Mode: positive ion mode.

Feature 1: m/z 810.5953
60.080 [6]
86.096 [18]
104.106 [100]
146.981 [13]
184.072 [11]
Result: Likely formula C46H84NO8P ([M+H]+, ion C46H85NO8P+). This scan alone may not settle the call. It comes off at 785 s.
Assigned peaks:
  184.072 = C5H15NO4P+
  104.106 = C5H14NO+
  86.096 = C5H12N+
  60.080 = C3H10N+

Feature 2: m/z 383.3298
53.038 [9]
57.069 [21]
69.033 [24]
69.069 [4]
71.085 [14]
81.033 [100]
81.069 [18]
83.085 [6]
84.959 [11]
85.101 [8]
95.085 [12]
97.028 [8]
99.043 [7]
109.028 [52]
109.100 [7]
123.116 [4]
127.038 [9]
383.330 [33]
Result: Likely formula C27H42O ([M+H]+, ion C27H43O+). Likely class: Steroids and steroid derivatives. This scan alone may not settle the call. It comes off at 797 s.
Assigned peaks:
  383.330 = C27H43O+ (precursor)
  109.100 = C8H13+
  95.085 = C7H11+
  85.101 = C6H13+
  83.085 = C6H11+
  81.069 = C6H9+
  81.033 = C5H5O+
  71.085 = C5H11+
  69.069 = C5H9+
  69.033 = C4H5O+
  57.069 = C4H9+
  53.038 = C4H5+
Possible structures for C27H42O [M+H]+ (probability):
  3,5-cholestadien-7-one, CC(C)CCCC(C)C1CCC2C3C(=O)C=C4C=CCCC4(C)C3CCC12C, p=33%
  CC(C)CCCC(C)C1CCC2C3=CC=C4CC(=O)CCC4(C)C3CCC21C, p=16%
  CC(C)CCCC(C)C1CCC2C3=CC(=O)C4CC=CCC4(C)C3CCC21C, p=5%
  not listed, p=46%

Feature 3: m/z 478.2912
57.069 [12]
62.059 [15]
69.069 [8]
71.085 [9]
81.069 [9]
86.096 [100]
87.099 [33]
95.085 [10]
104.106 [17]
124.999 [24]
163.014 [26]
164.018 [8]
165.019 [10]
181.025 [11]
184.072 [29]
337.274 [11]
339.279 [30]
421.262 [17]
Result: Best ion formula, uncertain: C23H45NO7P+. Likely class: Glycerophospholipids. It comes off at 788 s.
Assigned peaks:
  184.072 = C5H15NO4P+
  181.025 = C5H10O5P+
  163.014 = C5H8O4P+
  124.999 = C2H6O4P+
  104.106 = C5H14NO+
  95.085 = C7H11+
  86.096 = C5H12N+
  81.069 = C6H9+
  71.085 = C5H11+
  69.069 = C5H9+
  62.059 = C2H8NO+
  57.069 = C4H9+

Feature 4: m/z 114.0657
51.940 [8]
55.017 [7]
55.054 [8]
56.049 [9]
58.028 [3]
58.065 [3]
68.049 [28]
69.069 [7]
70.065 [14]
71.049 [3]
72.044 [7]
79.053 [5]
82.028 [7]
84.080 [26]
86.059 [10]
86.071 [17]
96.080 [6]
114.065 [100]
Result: Likely formula C4H7N3O ([M+H]+, ion C4H8N3O+). It comes off at 796 s.

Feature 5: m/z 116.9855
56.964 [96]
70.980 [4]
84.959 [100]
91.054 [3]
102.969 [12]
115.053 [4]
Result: Reads as inorganic or metal-containing ion. It comes off at 797 s.

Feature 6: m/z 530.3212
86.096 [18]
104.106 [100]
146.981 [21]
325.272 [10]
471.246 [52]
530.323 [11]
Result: Tentatively the lipid LPC 17:1 (C25H50NO7P, [M+Na]+). It comes off at 790 s.
Assigned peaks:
  530.323 = C25H50NNaO7P+ (precursor)
  471.246 = C22H41NaO7P+ (C3H9N lost)
  325.272 = C20H37O3+
  146.981 = C2H5NaO4P+
  104.106 = C5H14NO+
  86.096 = C5H12N+

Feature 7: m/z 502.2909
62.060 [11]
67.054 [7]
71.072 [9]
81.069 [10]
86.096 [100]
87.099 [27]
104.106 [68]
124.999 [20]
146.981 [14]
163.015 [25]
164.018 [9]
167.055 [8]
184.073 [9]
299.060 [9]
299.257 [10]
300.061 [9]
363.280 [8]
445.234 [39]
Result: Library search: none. No confident formula. By mass alone: 104.106 C5H14NO+, 86.096 C5H12N+, 81.069 C6H9+, 67.054 C5H7+, 62.060 C2H8NO+. It comes off at 785 s.

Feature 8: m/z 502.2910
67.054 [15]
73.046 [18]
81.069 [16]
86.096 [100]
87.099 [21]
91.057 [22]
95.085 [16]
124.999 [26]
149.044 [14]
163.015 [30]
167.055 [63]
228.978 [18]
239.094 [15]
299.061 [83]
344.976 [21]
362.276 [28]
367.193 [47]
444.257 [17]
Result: Best ion formula, uncertain: C23H46NNaO7P+. This scan alone may not settle the call. It comes off at 781 s.

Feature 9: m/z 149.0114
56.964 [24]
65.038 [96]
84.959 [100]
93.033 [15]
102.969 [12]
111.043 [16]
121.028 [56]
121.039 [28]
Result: Reads as calcium adduct ion (CaC3H9O4+). This scan alone may not settle the call. It comes off at 793 s.

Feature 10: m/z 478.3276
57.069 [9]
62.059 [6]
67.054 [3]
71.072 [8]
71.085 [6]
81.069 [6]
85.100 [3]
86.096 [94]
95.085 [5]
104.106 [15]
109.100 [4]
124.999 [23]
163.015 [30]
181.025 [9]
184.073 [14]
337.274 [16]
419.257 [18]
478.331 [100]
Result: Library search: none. Candidate ion formulas, none certain: C24H49NO6P+ (85% of fragment height). By mass alone: 104.106 C5H14NO+, 95.085 C7H11+, 86.096 C5H12N+, 81.069 C6H9+, 71.085 C5H11+, 62.059 C2H8NO+, 57.069 C4H9+. It comes off at 788 s.

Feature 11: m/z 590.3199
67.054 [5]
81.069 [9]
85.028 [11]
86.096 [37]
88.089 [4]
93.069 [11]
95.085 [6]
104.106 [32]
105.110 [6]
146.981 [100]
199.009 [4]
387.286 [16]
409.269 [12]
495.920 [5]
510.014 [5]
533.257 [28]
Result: Tentatively the lipid LPC 22:6 (C30H50NO7P, [M+Na]+). It comes off at 784 s.
Assigned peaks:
  387.286 = C25H39O3+
  146.981 = C2H5NaO4P+
  104.106 = C5H14NO+
  95.085 = C7H11+
  93.069 = C7H9+
  86.096 = C5H12N+
  85.028 = C4H5O2+
  81.069 = C6H9+
  67.054 = C5H7+

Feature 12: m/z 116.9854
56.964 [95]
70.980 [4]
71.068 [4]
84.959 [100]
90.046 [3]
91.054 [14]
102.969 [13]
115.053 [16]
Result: Reads as inorganic or metal-containing ion. It comes off at 785 s.

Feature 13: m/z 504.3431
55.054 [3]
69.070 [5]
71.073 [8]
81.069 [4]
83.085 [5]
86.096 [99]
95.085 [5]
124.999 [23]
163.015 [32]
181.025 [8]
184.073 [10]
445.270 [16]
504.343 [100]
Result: Best ion formula, uncertain: C26H51NO6P+. Likely class: Glycerophospholipids. It comes off at 799 s.
Assigned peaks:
  504.343 = C26H51NO6P+ (precursor)
  184.073 = C5H15NO4P+
  181.025 = C5H10O5P+
  163.015 = C5H8O4P+
  124.999 = C2H6O4P+
  95.085 = C7H11+
  86.096 = C5H12N+
  83.085 = C6H11+
  69.070 = C5H9+

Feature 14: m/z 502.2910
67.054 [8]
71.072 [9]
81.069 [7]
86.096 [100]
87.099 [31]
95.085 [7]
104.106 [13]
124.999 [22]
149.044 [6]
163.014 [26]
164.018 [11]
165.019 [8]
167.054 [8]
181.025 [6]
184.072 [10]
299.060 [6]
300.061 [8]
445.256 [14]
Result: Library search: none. No confident formula. By mass alone: 149.044 C5H9O5+, 104.106 C5H14NO+, 95.085 C7H11+, 86.096 C5H12N+, 81.069 C6H9+, 67.054 C5H7+. It comes off at 785 s.

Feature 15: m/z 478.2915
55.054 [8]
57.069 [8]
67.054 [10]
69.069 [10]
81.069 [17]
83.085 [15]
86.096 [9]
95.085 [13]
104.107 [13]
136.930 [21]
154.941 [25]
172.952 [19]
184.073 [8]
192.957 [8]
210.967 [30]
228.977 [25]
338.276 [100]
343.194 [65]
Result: Best ion formula, uncertain: C23H45NO7P+. This scan alone may not settle the call. It comes off at 782 s.

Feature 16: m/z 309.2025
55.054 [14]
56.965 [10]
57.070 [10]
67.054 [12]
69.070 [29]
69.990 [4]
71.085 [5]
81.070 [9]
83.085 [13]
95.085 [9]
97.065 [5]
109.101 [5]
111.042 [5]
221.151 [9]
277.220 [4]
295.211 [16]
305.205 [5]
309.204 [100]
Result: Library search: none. No confident formula. By mass alone: 109.101 C8H13+, 97.065 C6H9O+, 95.085 C7H11+, 83.085 C6H11+, 81.070 C6H9+, 71.085 C5H11+, 69.070 C5H9+, 67.054 C5H7+, 57.070 C4H9+, 55.054 C4H7+. It comes off at 798 s.

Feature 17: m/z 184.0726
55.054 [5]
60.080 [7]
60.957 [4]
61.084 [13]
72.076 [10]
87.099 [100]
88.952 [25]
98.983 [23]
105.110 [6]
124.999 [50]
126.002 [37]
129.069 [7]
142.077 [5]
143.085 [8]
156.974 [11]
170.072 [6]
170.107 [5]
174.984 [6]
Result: Composition C5H15NO4P+; not identified further. Possibly formed in the source. Much of the strong signal is not assigned to this ion. It comes off at 790 s.

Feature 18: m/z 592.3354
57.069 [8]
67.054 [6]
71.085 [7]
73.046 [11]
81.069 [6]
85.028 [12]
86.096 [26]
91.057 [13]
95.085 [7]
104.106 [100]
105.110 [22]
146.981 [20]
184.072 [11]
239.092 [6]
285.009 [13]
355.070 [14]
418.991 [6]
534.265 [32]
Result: Best ion formula, uncertain: C30H52NNaO7P+. It comes off at 791 s.
Assigned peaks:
  146.981 = C2H5NaO4P+
  104.106 = C5H14NO+
  95.085 = C7H11+
  86.096 = C5H12N+
  85.028 = C4H5O2+
  81.069 = C6H9+
  71.085 = C5H11+
  67.054 = C5H7+
  57.069 = C4H9+

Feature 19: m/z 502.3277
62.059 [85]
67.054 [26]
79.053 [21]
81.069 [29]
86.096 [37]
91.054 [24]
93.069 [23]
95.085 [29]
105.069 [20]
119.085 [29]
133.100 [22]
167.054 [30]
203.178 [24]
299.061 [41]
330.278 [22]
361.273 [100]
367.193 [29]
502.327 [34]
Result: Best ion formula, uncertain: C26H49NO6P+. This scan alone may not settle the call. It comes off at 783 s.
Assigned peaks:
  502.327 = C26H49NO6P+ (precursor)
  361.273 = C23H37O3+
  330.278 = C22H36NO+
  203.178 = C15H23+
  133.100 = C10H13+
  119.085 = C9H11+
  105.069 = C8H9+
  95.085 = C7H11+
  93.069 = C7H9+
  91.054 = C7H7+
  86.096 = C5H12N+
  81.069 = C6H9+
  79.053 = C6H7+
  67.054 = C5H7+
  62.059 = C2H8NO+

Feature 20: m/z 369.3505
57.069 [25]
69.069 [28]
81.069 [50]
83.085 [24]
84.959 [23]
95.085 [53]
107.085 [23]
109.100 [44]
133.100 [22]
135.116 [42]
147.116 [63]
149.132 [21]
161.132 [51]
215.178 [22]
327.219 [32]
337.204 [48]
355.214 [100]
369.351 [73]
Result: Composition C27H45+; not identified further. Likely class: Steroids and steroid derivatives. It comes off at 797 s.
Assigned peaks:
  369.351 = C27H45+ (precursor)
  215.178 = C16H23+
  161.132 = C12H17+
  149.132 = C11H17+
  147.116 = C11H15+
  135.116 = C10H15+
  133.100 = C10H13+
  109.100 = C8H13+
  107.085 = C8H11+
  95.085 = C7H11+
  83.085 = C6H11+
  81.069 = C6H9+
  69.069 = C5H9+
  57.069 = C4H9+

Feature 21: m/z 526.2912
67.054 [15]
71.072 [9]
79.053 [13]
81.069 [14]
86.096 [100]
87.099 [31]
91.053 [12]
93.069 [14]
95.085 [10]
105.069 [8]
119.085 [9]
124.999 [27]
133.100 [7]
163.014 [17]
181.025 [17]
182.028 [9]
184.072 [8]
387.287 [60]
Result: Likely formula C27H44NO7P ([M+H]+, ion C27H45NO7P+). This scan alone may not settle the call. It comes off at 784 s.
Assigned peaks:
  387.287 = C25H39O3+
  184.072 = C5H15NO4P+
  181.025 = C5H10O5P+
  163.014 = C5H8O4P+
  133.100 = C10H13+
  124.999 = C2H6O4P+
  119.085 = C9H11+
  105.069 = C8H9+
  95.085 = C7H11+
  93.069 = C7H9+
  91.053 = C7H7+
  86.096 = C5H12N+
  81.069 = C6H9+
  79.053 = C6H7+
  67.054 = C5H7+

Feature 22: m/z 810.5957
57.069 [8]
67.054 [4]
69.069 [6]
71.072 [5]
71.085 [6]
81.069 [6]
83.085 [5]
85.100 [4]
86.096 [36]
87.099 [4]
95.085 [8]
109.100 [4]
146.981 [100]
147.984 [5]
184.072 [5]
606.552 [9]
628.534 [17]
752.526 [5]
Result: Best ion formula, uncertain: C46H85NO8P+. This scan alone may not settle the call. It comes off at 791 s.

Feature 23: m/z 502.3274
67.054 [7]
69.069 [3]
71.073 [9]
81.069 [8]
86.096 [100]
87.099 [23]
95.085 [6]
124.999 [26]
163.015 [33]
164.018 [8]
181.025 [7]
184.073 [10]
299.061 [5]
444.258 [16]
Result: Best ion formula, uncertain: C26H49NO6P+. It comes off at 786 s.
Assigned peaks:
  184.073 = C5H15NO4P+
  181.025 = C5H10O5P+
  163.015 = C5H8O4P+
  124.999 = C2H6O4P+
  95.085 = C7H11+
  86.096 = C5H12N+
  81.069 = C6H9+
  67.054 = C5H7+

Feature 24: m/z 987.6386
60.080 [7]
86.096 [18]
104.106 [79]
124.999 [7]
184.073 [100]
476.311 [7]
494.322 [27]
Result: Best ion formula, uncertain: C48H97N2O14P2+. It comes off at 782 s.
Assigned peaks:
  184.073 = C5H15NO4P+
  124.999 = C2H6O4P+
  104.106 = C5H14NO+
  86.096 = C5H12N+
  60.080 = C3H10N+

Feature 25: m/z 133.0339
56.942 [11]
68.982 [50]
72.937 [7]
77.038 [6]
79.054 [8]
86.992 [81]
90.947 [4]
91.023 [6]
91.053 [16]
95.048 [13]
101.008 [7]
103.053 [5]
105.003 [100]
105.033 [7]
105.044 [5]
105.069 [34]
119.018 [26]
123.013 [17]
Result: Reads as magnesium adduct ion (MgC3H9O4+). It comes off at 799 s.

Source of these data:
Sample origin: Homo sapiens
MS platform: Orbitrap Fusion Lumos
Study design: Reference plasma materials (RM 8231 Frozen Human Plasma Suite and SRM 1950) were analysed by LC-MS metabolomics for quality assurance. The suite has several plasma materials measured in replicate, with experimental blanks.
Sample: extract: cold ethanol protein precipitation; material: plasma (NIST SRM 1950); method: C18 HSS T3, positive mode
Project: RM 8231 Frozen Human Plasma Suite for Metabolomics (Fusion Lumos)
